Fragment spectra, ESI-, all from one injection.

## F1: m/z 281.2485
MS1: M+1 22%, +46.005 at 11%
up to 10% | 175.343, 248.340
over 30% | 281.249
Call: Tentative composition C18H33O2-. A better scan would help confirm this. Elutes at 1088 s. Energy setting: 30.

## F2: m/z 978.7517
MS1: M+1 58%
up to 10% | 183.144
over 30% | 279.233 [C18H31O2-], 281.248 [C18H33O2-], 978.763 [C57H105NO9P- precursor]
Call: Tentative composition C57H105NO9P-. Elutes at 1089 s. Energy setting: 30.

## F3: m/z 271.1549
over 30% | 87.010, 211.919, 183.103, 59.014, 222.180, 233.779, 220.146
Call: Tentative composition C14H23O5-. A better scan would help confirm this. The spectrum may be mixed. Elutes at 1086 s. Energy setting: 30.

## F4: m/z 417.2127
up to 10% | 96.193, 96.202
10 to 30% | 61.345
over 30% | 59.014 [C2H3O2-]
Call: Ion formula C20H33O9-; adduct and structure open. A better scan would help confirm this. The spectrum may be mixed. Elutes at 1086 s. Energy setting: 30.

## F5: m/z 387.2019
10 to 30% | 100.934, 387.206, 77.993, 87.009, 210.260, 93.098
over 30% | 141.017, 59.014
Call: Tentative composition C19H31O8-. A better scan would help confirm this. Some main peaks are unassigned, so the spectrum may be mixed. The spectrum may be mixed. Elutes at 1087 s. Energy setting: 30.

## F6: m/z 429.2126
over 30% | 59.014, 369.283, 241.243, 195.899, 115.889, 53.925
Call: Tentative composition C21H33O9-. A better scan would help confirm this. Some main peaks are unassigned, so the spectrum may be mixed. The spectrum may be mixed. Elutes at 1088 s. Energy setting: 30.

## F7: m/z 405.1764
10 to 30% | 318.737, 99.078, 61.030 [C2H5O2-]
over 30% | 59.014 [C2H3O2-], 87.009 [C3H3O3-]
Call: Tentative composition C18H29O10-. The spectrum may be mixed. Elutes at 1088 s. Energy setting: 30.

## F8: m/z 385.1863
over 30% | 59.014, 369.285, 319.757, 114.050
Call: Tentative composition C19H29O8-. A better scan would help confirm this. Some main peaks are unassigned, so the spectrum may be mixed. The spectrum may be mixed. Elutes at 1087 s. Energy setting: 30.

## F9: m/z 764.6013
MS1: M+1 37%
over 30% | 112.985 [C2F3O2-]
Call: A weak lead: Cer 41:1;O3, C41H81NO4, [M+CF3COO]-. Another ion of the same compound would help confirm this. Elutes at 1086 s. Energy setting: 30.

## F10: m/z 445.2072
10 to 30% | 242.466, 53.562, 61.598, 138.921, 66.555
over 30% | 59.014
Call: Tentative composition C21H33O10-. A better scan would help confirm this. Some main peaks are unassigned, so the spectrum may be mixed. The spectrum may be mixed. Elutes at 1088 s. Energy setting: 30.

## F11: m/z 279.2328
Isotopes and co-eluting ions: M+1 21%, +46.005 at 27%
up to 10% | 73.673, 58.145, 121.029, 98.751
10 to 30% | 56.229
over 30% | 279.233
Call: Ion formula C18H31O2-; adduct and structure open. Another ion of the same compound would help confirm this. Elutes at 1086 s. Energy setting: 30.

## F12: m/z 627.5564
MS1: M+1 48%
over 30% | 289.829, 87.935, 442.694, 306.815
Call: Tentative composition C38H75O6-. Some main peaks are unassigned, so the spectrum may be mixed. Elutes at 1087 s. Energy setting: 30.

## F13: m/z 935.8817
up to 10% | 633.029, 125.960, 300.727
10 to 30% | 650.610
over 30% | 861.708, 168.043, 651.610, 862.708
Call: Tentative composition C59H116NO6-. What was isolated is the M+1 isotope of that ion. The spectrum may be mixed. Elutes at 1088 s. Energy setting: 30.

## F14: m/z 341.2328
10 to 30% | 178.994
over 30% | 112.986, 59.014 [C2H3O2-], 341.234 [C19H33O5- precursor], 97.066 [C6H9O-], 87.009 [C3H3O3-]
Call: Tentative composition C19H33O5-. The spectrum may be mixed. Elutes at 1087 s. Energy setting: 30.

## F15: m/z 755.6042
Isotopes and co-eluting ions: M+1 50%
10 to 30% | 145.051 [C6H9O4-]
over 30% | 283.264 [C18H35O2-]
Call: Tentative composition C44H83O9-. A better scan would help confirm this. Elutes at 1089 s. Energy setting: 30.

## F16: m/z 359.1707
10 to 30% | 67.549, 70.463, 206.442, 147.919, 127.278, 219.731, 332.751
over 30% | 59.014 [C2H3O2-]
Call: Ion formula C17H27O8-; adduct and structure open. The spectrum may be mixed. Elutes at 1088 s. Energy setting: 30.

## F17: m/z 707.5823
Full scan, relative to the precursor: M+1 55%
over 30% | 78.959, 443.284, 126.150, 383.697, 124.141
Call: Tentative composition C43H79O7-. A better scan would help confirm this. Some main peaks are unassigned, so the spectrum may be mixed. Elutes at 1087 s. Energy setting: 30.

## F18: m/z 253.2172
up to 10% | 148.580
10 to 30% | 85.734, 108.327
over 30% | 253.217 [C16H29O2- precursor], 209.155 [C13H21O2- (C3H8 lost)]
Call: Ion formula C16H29O2-; adduct and structure open. A better scan would help confirm this. The spectrum may be mixed. Elutes at 1086 s. Energy setting: 30.

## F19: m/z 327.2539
10 to 30% | 139.346
over 30% | 327.254 [C19H35O4- precursor], 59.014 [C2H3O2-]
Call: Ion formula C19H35O4-; adduct and structure open. A better scan would help confirm this. The spectrum may be mixed. Elutes at 1086 s. Energy setting: 30.

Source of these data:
Instrument: Thermo Orbitrap ID-X Tribrid
Sample: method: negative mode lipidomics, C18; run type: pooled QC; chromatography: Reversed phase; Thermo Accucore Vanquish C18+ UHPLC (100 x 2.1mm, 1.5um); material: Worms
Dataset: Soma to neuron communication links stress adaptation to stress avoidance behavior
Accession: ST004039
